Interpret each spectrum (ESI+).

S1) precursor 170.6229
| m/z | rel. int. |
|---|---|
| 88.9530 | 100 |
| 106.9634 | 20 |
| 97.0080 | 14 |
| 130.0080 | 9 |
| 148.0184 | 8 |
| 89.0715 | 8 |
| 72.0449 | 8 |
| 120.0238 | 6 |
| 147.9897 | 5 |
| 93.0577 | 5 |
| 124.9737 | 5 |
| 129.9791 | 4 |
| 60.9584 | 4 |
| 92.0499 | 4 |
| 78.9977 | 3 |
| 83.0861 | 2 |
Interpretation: No formula scored well. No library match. RT = 3.4 min

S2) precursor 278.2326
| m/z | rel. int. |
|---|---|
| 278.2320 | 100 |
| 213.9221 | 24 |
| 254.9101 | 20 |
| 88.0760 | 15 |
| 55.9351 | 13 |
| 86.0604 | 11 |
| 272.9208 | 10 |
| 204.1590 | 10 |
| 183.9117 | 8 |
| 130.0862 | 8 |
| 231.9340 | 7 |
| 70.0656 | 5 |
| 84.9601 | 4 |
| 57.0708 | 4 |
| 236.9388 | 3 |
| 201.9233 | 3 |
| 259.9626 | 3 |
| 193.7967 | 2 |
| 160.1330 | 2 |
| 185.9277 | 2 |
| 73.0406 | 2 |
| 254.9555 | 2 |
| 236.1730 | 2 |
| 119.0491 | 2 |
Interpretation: Likely formula C14H31NO4 ([M+H]+, ion C14H32NO4+). RT = 3.7 min

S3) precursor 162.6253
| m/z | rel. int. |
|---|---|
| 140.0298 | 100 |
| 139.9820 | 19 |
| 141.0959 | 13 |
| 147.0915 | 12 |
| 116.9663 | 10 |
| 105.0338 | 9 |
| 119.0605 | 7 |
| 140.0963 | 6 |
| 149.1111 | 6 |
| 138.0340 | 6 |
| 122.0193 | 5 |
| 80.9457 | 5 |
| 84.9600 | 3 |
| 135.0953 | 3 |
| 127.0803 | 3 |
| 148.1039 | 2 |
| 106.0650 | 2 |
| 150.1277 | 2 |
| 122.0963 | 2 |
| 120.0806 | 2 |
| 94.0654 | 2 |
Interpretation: No formula scored well. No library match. RT = 5.4 min

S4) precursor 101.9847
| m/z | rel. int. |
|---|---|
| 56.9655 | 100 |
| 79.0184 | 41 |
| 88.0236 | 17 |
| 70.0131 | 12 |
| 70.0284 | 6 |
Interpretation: No formula scored well. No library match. RT = 7.2 min

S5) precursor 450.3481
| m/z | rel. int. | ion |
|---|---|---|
| 212.1180 | 100 | C13H14N3+ |
| 450.3469 | 93 | precursor |
| 119.0604 | 55 | C7H7N2+ |
| 195.0915 | 44 | C13H11N2+ |
| 94.0654 | 38 | C6H8N+ |
| 92.0498 | 9 | C6H6N+ |
| 57.0705 | 6 | C4H9+ |
| 256.2633 | 5 | C16H34NO+ |
| 71.0860 | 4 | C5H11+ |
| 357.2888 | 2 |  |
Interpretation: Likely formula C29H43N3O ([M+H]+, ion C29H44N3O+). Confidence 0.90. RT = 8.3 min.
Possible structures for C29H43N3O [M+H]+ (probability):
- CCCCCCCCCCCCCCCC(=O)NC(=Nc1ccccc1)Nc1ccccc1 (in silico) (22%)
- not listed (78%)

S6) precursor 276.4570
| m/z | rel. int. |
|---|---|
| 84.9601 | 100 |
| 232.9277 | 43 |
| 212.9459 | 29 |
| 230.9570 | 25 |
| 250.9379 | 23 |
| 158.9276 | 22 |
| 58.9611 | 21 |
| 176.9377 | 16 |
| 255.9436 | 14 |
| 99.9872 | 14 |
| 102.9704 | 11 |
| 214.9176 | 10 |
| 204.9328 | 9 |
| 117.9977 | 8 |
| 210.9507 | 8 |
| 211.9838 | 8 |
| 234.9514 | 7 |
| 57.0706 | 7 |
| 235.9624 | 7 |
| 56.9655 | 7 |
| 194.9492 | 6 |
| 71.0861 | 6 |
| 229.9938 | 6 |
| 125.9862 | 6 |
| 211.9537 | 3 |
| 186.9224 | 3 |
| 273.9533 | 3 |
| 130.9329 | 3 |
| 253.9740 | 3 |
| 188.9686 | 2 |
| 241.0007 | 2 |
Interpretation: Fragments with one fitting formula: 71.0861 C5H11+, 57.0706 C4H9+. No formula scored well. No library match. RT = 12.3 min

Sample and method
MS platform: Q Exactive Plus
Material: backyard soil
Extract: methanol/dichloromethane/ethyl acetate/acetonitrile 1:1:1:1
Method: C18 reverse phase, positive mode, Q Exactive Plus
Setting: city: Blue Springs
State: MO
Project: Universtiy of Oklahoma USA soils 2019
